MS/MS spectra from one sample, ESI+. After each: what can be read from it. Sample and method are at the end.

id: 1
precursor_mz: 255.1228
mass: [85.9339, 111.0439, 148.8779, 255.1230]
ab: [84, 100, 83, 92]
Ion formula probably C13H19O5+. This scan alone may not settle the call. The spectrum may be mixed. RT 1669 s. Energy setting: 30.

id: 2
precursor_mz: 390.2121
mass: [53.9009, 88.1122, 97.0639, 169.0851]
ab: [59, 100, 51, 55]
Ion formula probably C18H32NO8+. This scan alone may not settle the call. Estimated probability 0.78. The spectrum may be mixed. RT 1669 s. Energy setting: 30.
Assigned peaks: 88.1122: C5H14N+ | 97.0639: C6H9O+ | 169.0851: C9H13O3+

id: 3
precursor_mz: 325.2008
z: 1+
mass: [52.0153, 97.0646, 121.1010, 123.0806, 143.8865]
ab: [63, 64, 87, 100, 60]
Ion formula C18H29O5+; adduct and structure open. This scan alone may not settle the call. Estimated probability 0.95. RT 1669 s. Energy setting: 30.
Assigned peaks: 97.0646: C6H9O+ | 121.1010: C9H13+ | 123.0806: C8H11O+

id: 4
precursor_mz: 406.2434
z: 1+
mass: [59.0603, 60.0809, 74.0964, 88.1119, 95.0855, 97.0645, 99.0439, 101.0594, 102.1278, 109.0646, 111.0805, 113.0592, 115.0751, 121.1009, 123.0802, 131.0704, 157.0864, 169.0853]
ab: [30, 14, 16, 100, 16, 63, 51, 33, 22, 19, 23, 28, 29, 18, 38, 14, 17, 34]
Ion formula probably C19H36NO8+. Estimated probability 0.76. RT 1670 s. Energy setting: 30.
Assigned peaks: 95.0855: C7H11+ | 97.0645: C6H9O+ | 99.0439: C5H7O2+ | 101.0594: C5H9O2+ | 109.0646: C7H9O+ | 111.0805: C7H11O+ | 113.0592: C6H9O2+ | 115.0751: C6H11O2+ | 121.1009: C9H13+ | 123.0802: C8H11O+ | 131.0704: C6H11O3+ | 157.0864: C8H13O3+ | 169.0853: C9H13O3+

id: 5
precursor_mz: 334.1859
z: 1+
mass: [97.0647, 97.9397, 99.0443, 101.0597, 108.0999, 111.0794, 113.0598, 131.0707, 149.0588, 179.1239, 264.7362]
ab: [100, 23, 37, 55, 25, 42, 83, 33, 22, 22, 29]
Likely formula C15H24O7 ([M+NH4]+, ion C15H28NO7+). Estimated probability 0.77. The spectrum may be mixed. RT 1670 s. Energy setting: 30.
Assigned peaks: 97.0647: C6H9O+ | 99.0443: C5H7O2+ | 101.0597: C5H9O2+ | 111.0794: C7H11O+ | 113.0598: C6H9O2+ | 131.0707: C6H11O3+ | 149.0588: C9H9O2+

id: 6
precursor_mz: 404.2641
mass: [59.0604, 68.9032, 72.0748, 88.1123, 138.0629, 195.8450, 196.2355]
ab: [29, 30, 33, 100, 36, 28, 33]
Ion formula probably C20H38NO7+. This scan alone may not settle the call. Much of the strong signal is not assigned to this ion. RT 1670 s. Energy setting: 30.

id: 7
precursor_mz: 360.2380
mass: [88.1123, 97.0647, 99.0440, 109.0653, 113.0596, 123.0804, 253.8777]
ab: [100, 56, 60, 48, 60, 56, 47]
Ion formula probably C18H34NO6+. Estimated probability 0.78. RT 1670 s. Energy setting: 30.
Assigned peaks: 88.1123: C5H14N+ | 97.0647: C6H9O+ | 99.0440: C5H7O2+ | 109.0653: C7H9O+ | 113.0596: C6H9O2+ | 123.0804: C8H11O+

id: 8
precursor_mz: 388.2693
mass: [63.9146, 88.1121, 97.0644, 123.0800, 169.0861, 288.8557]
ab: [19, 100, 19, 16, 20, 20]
Ion formula probably C20H38NO6+. This scan alone may not settle the call. Estimated probability 0.88. The spectrum may be mixed. RT 1670 s. Energy setting: 30.
Assigned peaks: 88.1121: C5H14N+ | 97.0644: C6H9O+ | 123.0800: C8H11O+ | 169.0861: C9H13O3+

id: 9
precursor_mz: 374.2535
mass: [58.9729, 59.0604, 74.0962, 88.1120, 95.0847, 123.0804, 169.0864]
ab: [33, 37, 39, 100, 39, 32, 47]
Ion formula probably C19H36NO6+. This scan alone may not settle the call. Estimated probability 0.88. The spectrum may be mixed. RT 1670 s. Energy setting: 30.
Assigned peaks: 74.0962: C4H12N+ | 88.1120: C5H14N+ | 95.0847: C7H11+ | 123.0804: C8H11O+ | 169.0864: C9H13O3+

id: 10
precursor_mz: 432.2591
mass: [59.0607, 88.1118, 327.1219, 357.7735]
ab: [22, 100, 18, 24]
Ion formula probably C21H38NO8+. This scan alone may not settle the call. Estimated probability 0.79. The spectrum may be mixed. RT 1670 s. Energy setting: 30.
Assigned peaks: 88.1118: C5H14N+

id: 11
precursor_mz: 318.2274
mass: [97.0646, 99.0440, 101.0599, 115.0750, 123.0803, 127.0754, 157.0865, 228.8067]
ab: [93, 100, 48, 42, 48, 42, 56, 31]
Ion formula probably C16H32NO5+. Estimated probability 0.83. The spectrum may be mixed. RT 1670 s. Energy setting: 30.
Assigned peaks: 97.0646: C6H9O+ | 99.0440: C5H7O2+ | 101.0599: C5H9O2+ | 115.0750: C6H11O2+ | 123.0803: C8H11O+ | 127.0754: C7H11O2+ | 157.0865: C8H13O3+

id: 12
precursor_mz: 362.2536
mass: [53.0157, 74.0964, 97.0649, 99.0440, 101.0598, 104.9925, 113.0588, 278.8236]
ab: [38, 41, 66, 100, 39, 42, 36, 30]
Ion formula probably C18H36NO6+. Estimated probability 0.85. The spectrum may be mixed. RT 1670 s. Energy setting: 30.
Assigned peaks: 74.0964: C4H12N+ | 97.0649: C6H9O+ | 99.0440: C5H7O2+ | 101.0598: C5H9O2+ | 113.0588: C6H9O2+

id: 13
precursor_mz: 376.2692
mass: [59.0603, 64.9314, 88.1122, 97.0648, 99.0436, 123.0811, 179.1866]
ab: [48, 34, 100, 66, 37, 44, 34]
Ion formula probably C19H38NO6+. This scan alone may not settle the call. Estimated probability 0.88. The spectrum may be mixed. RT 1670 s. Energy setting: 30.
Assigned peaks: 88.1122: C5H14N+ | 97.0648: C6H9O+ | 99.0436: C5H7O2+ | 123.0811: C8H11O+

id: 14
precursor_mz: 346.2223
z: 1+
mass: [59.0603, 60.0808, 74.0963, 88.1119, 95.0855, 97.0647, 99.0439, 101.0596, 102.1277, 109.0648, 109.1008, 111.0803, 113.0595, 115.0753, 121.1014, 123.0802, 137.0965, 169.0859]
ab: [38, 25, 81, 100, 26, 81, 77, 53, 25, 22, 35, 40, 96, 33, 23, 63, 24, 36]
Ion formula probably C17H32NO6+. This scan alone may not settle the call. Estimated probability 0.89. RT 1671 s. Energy setting: 30.
Assigned peaks: 60.0808: C3H10N+ | 74.0963: C4H12N+ | 88.1119: C5H14N+ | 95.0855: C7H11+ | 97.0647: C6H9O+ | 99.0439: C5H7O2+ | 101.0596: C5H9O2+ | 102.1277: C6H16N+ | 109.0648: C7H9O+ | 109.1008: C8H13+ | 111.0803: C7H11O+ | 113.0595: C6H9O2+ | 115.0753: C6H11O2+ | 121.1014: C9H13+ | 123.0802: C8H11O+ | 137.0965: C9H13O+ | 169.0859: C9H13O3+

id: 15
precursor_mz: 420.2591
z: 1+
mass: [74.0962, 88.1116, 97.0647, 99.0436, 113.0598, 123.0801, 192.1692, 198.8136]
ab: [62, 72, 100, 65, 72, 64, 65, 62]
Ion formula probably C20H38NO8+. This scan alone may not settle the call. Estimated probability 0.90. RT 1671 s. Energy setting: 30.
Assigned peaks: 74.0962: C4H12N+ | 88.1116: C5H14N+ | 97.0647: C6H9O+ | 99.0436: C5H7O2+ | 113.0598: C6H9O2+ | 123.0801: C8H11O+

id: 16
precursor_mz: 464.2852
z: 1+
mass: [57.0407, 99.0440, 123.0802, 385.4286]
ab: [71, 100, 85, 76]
Likely formula C22H38O9 ([M+NH4]+, ion C22H42NO9+). This scan alone may not settle the call. Estimated probability 0.70. RT 1671 s. Energy setting: 30.
Assigned peaks: 99.0440: C5H7O2+ | 123.0802: C8H11O+

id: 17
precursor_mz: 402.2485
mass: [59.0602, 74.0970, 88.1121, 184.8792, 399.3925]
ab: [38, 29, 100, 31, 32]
Ion formula probably C20H36NO7+. This scan alone may not settle the call. Estimated probability 0.71. The spectrum may be mixed. RT 1671 s. Energy setting: 30.
Assigned peaks: 74.0970: C4H12N+ | 88.1121: C5H14N+

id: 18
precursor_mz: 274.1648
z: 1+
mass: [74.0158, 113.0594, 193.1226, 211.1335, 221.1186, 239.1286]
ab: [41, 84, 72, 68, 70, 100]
Likely formula C13H20O5 ([M+NH4]+, ion C13H24NO5+). RT 1672 s. Energy setting: 30.

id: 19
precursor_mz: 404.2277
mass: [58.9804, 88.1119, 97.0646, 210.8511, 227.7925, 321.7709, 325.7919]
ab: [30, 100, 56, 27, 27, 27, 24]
Small ions: 97.0646 C6H9O+, 88.1119 C5H14N+. Formula: undetermined. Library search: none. The spectrum may be mixed. RT 1672 s. Energy setting: 30.

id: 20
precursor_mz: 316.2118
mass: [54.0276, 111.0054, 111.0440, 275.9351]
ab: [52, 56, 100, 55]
Ion formula probably C16H30NO5+. Much of the strong signal is not assigned to this ion. The spectrum may be mixed. RT 1672 s. Energy setting: 30.

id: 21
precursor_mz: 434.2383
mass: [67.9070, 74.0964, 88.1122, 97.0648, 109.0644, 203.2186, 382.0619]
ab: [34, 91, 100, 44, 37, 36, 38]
Ion formula probably C20H36NO9+. This scan alone may not settle the call. Estimated probability 0.80. The spectrum may be mixed. RT 1672 s. Energy setting: 30.
Assigned peaks: 74.0964: C4H12N+ | 88.1122: C5H14N+ | 97.0648: C6H9O+ | 109.0644: C7H9O+

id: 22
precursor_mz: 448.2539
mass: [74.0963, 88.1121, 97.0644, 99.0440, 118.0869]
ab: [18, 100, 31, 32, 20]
Small ions: 99.0440 C5H7O2+, 97.0644 C6H9O+, 88.1121 C5H14N+, 74.0963 C4H12N+. Formula: undetermined. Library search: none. The spectrum may be mixed. RT 1672 s. Energy setting: 30.

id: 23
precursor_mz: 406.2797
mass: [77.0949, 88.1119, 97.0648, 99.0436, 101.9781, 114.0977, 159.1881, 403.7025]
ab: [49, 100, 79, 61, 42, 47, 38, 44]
Ion formula probably C20H40NO7+. This scan alone may not settle the call. Estimated probability 0.87. The spectrum may be mixed. RT 1672 s. Energy setting: 30.
Assigned peaks: 88.1119: C5H14N+ | 97.0648: C6H9O+ | 99.0436: C5H7O2+

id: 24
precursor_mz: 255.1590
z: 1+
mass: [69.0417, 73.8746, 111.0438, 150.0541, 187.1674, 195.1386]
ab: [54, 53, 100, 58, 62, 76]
Ion formula C14H23O4+; adduct and structure open. This scan alone may not settle the call. The spectrum may be mixed. RT 1672 s. Energy setting: 30.

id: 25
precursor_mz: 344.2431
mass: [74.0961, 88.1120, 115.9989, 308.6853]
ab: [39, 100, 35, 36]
Ion formula probably C18H34NO5+. This scan alone may not settle the call. Estimated probability 0.89. The spectrum may be mixed. RT 1672 s. Energy setting: 30.
Assigned peaks: 74.0961: C4H12N+ | 88.1120: C5H14N+

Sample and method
Instrument: Thermo Orbitrap ID-X Tribrid
Method: positive mode lipidomics, C18
Run type: pooled QC
This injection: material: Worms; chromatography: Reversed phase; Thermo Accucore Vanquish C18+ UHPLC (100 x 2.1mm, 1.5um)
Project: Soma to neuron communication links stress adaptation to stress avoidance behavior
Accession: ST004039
